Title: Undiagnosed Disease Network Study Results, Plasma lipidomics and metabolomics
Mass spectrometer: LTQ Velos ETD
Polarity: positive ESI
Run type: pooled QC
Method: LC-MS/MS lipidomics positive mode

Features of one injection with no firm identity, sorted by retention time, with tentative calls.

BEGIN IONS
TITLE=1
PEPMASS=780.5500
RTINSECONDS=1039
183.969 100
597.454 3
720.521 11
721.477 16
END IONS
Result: Best ion formula, uncertain: C44H79NO8P+. A better scan would help confirm this. Much of the strong signal is not assigned to this ion.

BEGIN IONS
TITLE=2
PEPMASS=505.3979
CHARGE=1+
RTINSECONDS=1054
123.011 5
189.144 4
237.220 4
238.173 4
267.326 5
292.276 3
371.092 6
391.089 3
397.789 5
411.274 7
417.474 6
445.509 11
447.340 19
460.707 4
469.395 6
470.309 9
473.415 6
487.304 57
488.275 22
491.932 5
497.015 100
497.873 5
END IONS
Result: Best ion formula, uncertain: C30H53N2O4+. A better scan would help confirm this. Much of the strong signal is not assigned to this ion.

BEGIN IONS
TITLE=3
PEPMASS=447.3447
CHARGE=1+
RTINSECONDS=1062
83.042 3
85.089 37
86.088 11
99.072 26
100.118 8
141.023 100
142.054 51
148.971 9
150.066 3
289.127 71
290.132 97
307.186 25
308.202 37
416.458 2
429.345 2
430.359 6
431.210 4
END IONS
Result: Best ion formula, uncertain: C28H47O4+. A better scan would help confirm this. Much of the strong signal is not assigned to this ion.

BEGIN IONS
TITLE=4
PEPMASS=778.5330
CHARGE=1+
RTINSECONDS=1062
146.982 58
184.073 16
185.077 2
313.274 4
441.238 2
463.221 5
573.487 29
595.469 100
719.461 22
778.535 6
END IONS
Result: Best ion formula, uncertain: C42H78NNaO8P+. Confidence 0.51.
Peak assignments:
- 146.982 C2H5NaO4P+
- 463.221 C23H37NaO6P+
- 573.487 C37H65O4+
- 719.461 C39H69NaO8P+ (C3H9N lost)
- 778.535 precursor

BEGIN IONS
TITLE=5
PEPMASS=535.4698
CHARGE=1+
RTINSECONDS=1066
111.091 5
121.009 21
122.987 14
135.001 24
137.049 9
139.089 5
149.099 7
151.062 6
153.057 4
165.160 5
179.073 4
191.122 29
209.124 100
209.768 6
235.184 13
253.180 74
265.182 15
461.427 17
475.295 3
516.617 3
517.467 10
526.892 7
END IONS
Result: Composition C34H63O4+; not identified further. A better scan would help confirm this.

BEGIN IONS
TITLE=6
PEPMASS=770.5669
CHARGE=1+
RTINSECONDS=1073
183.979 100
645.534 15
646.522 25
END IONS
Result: Best ion formula, uncertain: C43H81NO8P+.
Peak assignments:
- 645.534 C40H71NO5+•

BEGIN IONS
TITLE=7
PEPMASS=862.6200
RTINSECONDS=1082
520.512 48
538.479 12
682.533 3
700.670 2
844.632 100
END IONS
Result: Best ion formula, uncertain: C46H88NO13+. A better scan would help confirm this. Much of the strong signal is not assigned to this ion.

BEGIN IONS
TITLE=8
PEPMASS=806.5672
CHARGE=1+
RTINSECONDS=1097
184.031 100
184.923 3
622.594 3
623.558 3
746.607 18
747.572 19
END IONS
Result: Ion C46H81NO8P+, likely [M+H]+ of C46H80NO8P; structure open. Confidence 0.84.

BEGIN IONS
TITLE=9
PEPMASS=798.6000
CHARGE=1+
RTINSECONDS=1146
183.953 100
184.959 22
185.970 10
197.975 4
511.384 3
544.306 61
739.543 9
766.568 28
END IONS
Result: Best ion formula, uncertain: C45H85NO8P+. A better scan would help confirm this. Much of the strong signal is not assigned to this ion.

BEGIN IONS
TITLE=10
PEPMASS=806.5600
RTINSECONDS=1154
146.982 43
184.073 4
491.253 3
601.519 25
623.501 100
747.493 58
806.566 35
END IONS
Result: Likely the lipid PC 36:3 (C44H82NO8P, [M+Na]+). Confidence 0.84.
Peak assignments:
- 146.982 C2H5NaO4P+
- 601.519 C39H69O4+
- 747.493 C41H73NaO8P+ (C3H9N lost)
- 806.566 precursor

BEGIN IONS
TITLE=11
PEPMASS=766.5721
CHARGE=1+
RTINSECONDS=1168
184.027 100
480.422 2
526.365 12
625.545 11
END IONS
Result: Best ion formula, uncertain: C44H81NO7P+. Confidence 0.83.
Peak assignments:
- 184.027 C8H9O3P+•
- 526.365 C29H53NO5P+

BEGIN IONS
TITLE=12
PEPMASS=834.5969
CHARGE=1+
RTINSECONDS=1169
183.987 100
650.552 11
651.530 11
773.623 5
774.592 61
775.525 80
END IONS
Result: Best ion formula, uncertain: C48H85NO8P+. A better scan would help confirm this. Confidence 0.79.
Peak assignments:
- 650.552 C43H72NO3+
- 651.530 C36H76O7P+
- 774.592 C47H83O6P+•
- 775.525 C45H76O8P+ (C3H9N lost)

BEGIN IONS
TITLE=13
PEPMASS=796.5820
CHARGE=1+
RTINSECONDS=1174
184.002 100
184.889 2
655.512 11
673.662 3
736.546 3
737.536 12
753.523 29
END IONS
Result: Best ion formula, uncertain: C45H83NO8P+.
Peak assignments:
- 737.536 C42H76NO7P+•

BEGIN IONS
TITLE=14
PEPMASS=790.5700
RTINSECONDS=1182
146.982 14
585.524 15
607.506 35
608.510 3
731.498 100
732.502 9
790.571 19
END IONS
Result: Ion C44H82NNaO7P+, likely [M+Na]+ of C44H82NO7P; structure open. Confidence 0.74.
Peak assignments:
- 146.982 C2H5NaO4P+
- 585.524 C39H69O3+
- 731.498 C41H73NaO7P+ (C3H9N lost)
- 790.571 precursor

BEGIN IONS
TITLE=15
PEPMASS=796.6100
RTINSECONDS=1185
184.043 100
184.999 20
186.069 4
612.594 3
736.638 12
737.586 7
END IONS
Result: Best ion formula, uncertain: C46H85NO7P+. What was isolated is the M+2 isotope of that ion. Confidence 0.51.

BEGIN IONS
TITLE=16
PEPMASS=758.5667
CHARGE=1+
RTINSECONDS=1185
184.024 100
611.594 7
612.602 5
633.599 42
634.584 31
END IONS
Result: Ion C42H81NO8P+, likely [M+H]+ of C42H80NO8P; structure open. Likely class: Glycerophospholipids. A better scan would help confirm this. Confidence 0.86.
Peak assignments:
- 184.024 C7H6NO5+

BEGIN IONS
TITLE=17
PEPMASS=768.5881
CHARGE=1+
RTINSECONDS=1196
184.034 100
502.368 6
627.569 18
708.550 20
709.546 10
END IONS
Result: Best ion formula, uncertain: C44H83NO7P+. A better scan would help confirm this. Much of the strong signal is not assigned to this ion.

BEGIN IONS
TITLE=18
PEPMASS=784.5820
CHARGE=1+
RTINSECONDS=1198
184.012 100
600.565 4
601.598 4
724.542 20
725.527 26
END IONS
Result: Best ion formula, uncertain: C44H83NO8P+. A better scan would help confirm this. Confidence 0.77.

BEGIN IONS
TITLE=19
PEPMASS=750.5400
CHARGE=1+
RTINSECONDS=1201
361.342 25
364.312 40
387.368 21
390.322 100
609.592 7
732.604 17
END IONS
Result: Composition C43H77NO7P+; not identified further. A better scan would help confirm this.

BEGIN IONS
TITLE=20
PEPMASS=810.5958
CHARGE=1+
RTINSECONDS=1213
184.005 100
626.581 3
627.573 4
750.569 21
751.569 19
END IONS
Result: Best ion formula, uncertain: C46H85NO8P+.

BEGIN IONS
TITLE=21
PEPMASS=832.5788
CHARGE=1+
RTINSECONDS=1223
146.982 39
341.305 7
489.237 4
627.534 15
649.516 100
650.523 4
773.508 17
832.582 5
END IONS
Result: Tentatively the lipid PC 38:4 (C46H84NO8P, [M+Na]+). Confidence 0.50.
Peak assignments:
- 146.982 C2H5NaO4P+
- 341.305 C21H41O3+
- 489.237 C25H39NaO6P+
- 627.534 C41H71O4+
- 650.523 C37H74NNaO4P+
- 773.508 C43H75NaO8P+ (C3H9N lost)
- 832.582 precursor

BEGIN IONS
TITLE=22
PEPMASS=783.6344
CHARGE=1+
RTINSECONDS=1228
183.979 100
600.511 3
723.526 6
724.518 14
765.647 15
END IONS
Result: Likely the lipid SM 40:3;O2 (C45H87N2O6P, [M+H]+). A better scan would help confirm this. Confidence 0.79.
